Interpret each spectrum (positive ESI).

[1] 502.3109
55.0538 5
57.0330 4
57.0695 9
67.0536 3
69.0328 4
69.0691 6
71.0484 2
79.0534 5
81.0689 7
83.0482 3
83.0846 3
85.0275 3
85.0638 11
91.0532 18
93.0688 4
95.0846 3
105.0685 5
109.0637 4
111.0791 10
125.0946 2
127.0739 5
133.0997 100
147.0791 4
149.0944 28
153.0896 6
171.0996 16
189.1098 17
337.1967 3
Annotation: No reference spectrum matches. Formula: undetermined. Fragments with one fitting formula: 69.0691 C5H9+, 57.0695 C4H9+. Elutes at 8.5 min.

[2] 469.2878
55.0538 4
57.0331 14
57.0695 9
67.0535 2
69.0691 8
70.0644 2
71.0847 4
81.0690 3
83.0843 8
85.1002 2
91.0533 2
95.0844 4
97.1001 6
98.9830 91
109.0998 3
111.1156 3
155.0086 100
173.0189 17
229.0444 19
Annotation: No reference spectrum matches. Formula: undetermined. Fragments with one fitting formula: 69.0691 C5H9+, 57.0695 C4H9+, 57.0331 C3H5O+. Elutes at 8.5 min.

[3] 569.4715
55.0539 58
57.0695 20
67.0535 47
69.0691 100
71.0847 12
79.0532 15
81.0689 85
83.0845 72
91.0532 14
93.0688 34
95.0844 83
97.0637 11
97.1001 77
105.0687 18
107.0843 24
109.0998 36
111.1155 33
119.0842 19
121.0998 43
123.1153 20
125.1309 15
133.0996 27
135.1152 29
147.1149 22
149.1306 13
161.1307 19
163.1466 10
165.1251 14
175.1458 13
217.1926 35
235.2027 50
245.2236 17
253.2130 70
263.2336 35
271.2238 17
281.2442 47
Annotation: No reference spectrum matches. Formula: undetermined. Fragments with one fitting formula: 69.0691 C5H9+, 67.0535 C5H7+, 57.0695 C4H9+, 55.0539 C4H7+. Elutes at 8.5 min.

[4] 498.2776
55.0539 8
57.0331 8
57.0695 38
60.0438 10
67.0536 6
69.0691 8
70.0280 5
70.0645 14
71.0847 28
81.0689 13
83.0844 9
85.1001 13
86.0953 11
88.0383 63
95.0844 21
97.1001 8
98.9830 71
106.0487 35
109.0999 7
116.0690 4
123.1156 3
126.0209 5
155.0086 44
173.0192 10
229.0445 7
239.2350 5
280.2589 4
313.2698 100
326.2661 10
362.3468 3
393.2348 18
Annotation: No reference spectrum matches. Formula: undetermined. Fragments with one fitting formula: 70.0645 C4H8N+, 67.0536 C5H7+, 60.0438 C2H6NO+, 57.0695 C4H9+, 57.0331 C3H5O+, 55.0539 C4H7+. Elutes at 8.5 min.

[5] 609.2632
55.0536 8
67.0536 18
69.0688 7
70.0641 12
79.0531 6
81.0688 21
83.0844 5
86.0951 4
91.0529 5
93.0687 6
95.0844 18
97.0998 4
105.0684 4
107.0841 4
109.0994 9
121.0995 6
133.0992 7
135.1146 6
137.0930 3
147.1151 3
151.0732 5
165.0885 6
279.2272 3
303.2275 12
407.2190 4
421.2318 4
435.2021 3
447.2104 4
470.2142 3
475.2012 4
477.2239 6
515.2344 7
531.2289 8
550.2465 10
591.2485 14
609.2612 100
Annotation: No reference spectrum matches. Formula: undetermined. Losses from the precursor: C6H10O5 to 447.2104. Fragments with one fitting formula: 67.0536 C5H7+, 55.0536 C4H7+. Elutes at 8.5 min.

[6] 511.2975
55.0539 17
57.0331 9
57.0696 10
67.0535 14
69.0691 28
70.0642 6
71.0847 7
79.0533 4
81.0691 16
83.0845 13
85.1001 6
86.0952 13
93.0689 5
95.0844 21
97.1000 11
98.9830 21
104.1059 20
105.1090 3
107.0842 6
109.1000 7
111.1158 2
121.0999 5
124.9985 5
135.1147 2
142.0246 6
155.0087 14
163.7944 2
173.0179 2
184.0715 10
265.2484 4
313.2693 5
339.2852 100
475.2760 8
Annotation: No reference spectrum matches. Formula: undetermined. Fragments with one fitting formula: 81.0691 C6H9+, 71.0847 C5H11+, 69.0691 C5H9+, 67.0535 C5H7+, 57.0696 C4H9+, 57.0331 C3H5O+, 55.0539 C4H7+. Elutes at 8.5 min.

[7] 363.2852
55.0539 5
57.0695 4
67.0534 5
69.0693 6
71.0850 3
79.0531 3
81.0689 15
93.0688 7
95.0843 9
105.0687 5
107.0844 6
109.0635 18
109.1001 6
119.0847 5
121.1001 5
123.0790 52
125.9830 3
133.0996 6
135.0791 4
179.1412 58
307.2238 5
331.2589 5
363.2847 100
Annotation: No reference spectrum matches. Formula: undetermined. Fragments with one fitting formula: 119.0847 C9H11+, 71.0850 C5H11+, 69.0693 C5H9+, 67.0534 C5H7+, 57.0695 C4H9+, 55.0539 C4H7+. Elutes at 8.5 min.

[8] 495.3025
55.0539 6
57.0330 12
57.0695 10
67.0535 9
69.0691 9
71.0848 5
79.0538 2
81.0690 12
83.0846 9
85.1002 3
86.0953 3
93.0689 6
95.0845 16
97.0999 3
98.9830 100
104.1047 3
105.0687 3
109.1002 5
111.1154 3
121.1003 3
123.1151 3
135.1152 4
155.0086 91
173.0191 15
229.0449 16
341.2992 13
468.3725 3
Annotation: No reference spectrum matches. Formula: undetermined. Fragments with one fitting formula: 69.0691 C5H9+, 67.0535 C5H7+, 57.0695 C4H9+, 57.0330 C3H5O+, 55.0539 C4H7+. Elutes at 8.5 min.

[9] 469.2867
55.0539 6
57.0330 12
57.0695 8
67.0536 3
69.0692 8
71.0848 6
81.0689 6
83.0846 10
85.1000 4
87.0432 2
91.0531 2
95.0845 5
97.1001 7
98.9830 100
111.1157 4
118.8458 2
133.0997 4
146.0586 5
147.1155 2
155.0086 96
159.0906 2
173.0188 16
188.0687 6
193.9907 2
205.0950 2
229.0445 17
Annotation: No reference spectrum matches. Formula: undetermined. Fragments with one fitting formula: 71.0848 C5H11+, 69.0692 C5H9+, 57.0695 C4H9+, 57.0330 C3H5O+, 55.0539 C4H7+. Elutes at 8.6 min.

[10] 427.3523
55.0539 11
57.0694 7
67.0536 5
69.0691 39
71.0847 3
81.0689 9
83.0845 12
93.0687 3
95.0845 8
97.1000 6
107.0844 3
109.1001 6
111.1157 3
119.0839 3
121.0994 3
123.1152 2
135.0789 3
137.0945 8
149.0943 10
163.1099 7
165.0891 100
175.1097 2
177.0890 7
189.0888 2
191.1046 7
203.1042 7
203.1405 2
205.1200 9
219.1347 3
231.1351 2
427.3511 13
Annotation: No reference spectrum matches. Formula: undetermined. Fragments with one fitting formula: 69.0691 C5H9+, 57.0694 C4H9+, 55.0539 C4H7+. Elutes at 8.6 min.

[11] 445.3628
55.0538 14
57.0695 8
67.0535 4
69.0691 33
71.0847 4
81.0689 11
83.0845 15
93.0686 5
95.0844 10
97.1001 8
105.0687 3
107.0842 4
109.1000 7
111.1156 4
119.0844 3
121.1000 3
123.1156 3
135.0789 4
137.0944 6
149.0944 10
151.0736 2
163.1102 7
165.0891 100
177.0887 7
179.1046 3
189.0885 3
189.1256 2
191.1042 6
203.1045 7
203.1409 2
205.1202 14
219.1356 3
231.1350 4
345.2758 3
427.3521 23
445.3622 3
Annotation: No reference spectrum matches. Formula: undetermined. Losses from the precursor: H2O to 427.3521. Fragments with one fitting formula: 69.0691 C5H9+, 57.0695 C4H9+, 55.0538 C4H7+. Elutes at 8.6 min.

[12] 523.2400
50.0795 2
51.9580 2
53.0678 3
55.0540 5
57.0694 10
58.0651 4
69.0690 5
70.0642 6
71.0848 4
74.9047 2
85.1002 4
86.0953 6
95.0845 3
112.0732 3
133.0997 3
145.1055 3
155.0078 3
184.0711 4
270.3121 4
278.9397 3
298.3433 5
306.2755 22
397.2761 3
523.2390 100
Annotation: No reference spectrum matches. Formula: undetermined. Fragments with one fitting formula: 71.0848 C5H11+, 58.0651 C3H8N+, 57.0694 C4H9+, 55.0540 C4H7+. Elutes at 8.6 min.

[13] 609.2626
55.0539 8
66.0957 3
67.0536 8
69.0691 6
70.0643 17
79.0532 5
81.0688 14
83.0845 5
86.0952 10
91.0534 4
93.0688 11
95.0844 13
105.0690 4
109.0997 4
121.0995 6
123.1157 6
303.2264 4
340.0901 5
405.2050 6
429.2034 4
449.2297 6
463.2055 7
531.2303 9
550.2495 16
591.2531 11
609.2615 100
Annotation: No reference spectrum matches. Formula: undetermined. Losses from the precursor: H2O to 591.2531, C6H10O4 to 463.2055. Fragments with one fitting formula: 91.0534 C7H7+, 69.0691 C5H9+, 67.0536 C5H7+, 55.0539 C4H7+. Elutes at 8.6 min.

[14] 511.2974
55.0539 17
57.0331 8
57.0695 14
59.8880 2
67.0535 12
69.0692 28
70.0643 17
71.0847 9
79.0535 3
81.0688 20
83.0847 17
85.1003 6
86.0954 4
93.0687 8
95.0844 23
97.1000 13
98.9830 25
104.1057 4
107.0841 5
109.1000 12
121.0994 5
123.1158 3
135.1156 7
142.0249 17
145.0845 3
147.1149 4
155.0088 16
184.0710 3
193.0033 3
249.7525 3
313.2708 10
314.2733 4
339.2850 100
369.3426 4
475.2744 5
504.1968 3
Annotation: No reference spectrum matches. Formula: undetermined. Fragments with one fitting formula: 70.0643 C4H8N+, 69.0692 C5H9+, 67.0535 C5H7+, 57.0695 C4H9+, 57.0331 C3H5O+, 55.0539 C4H7+. Elutes at 8.6 min.

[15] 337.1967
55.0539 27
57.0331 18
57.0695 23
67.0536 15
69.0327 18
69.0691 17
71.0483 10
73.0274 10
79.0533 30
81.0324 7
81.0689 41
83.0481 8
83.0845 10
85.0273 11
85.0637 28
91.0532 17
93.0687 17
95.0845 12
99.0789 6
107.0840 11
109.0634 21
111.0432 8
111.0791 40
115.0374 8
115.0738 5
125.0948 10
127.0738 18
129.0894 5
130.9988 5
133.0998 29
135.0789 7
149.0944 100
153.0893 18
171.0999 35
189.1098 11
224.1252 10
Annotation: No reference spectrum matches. Formula: undetermined. Fragments with one fitting formula: 69.0691 C5H9+, 67.0536 C5H7+, 57.0695 C4H9+, 57.0331 C3H5O+, 55.0539 C4H7+. Elutes at 8.6 min.

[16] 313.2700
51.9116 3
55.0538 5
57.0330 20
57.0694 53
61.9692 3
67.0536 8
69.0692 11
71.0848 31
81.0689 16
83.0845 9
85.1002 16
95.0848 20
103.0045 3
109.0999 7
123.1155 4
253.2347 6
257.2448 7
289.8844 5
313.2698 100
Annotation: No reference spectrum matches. Formula: undetermined. Fragments with one fitting formula: 95.0848 C7H11+, 71.0848 C5H11+, 69.0692 C5H9+, 67.0536 C5H7+, 57.0694 C4H9+, 57.0330 C3H5O+, 55.0538 C4H7+. Elutes at 8.6 min.

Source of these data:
Organism: Mus musculus
Acquired on: Q Exactive
Material: feces
Strain: C57BL/6J
Method: Q Exactive
Data set: Hyperglycemic Gut Antibiotic Resilience
Keywords: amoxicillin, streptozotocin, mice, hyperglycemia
